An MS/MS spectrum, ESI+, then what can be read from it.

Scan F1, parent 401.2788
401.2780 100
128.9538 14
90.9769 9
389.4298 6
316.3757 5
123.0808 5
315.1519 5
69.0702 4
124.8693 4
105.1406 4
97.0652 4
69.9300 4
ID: Best ion formula, uncertain: C22H38N2NaO3+. Another ion of the same compound would help confirm this. Observed at 255 s.

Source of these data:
Sample origin: Mus musculus
MS platform: Q Exactive
Method: C18 positive mode DDA Q Exactive
Material: feces
Study: Maternal Infant Mouse Antibiotics
Keywords: antibiotics, milk
Accession: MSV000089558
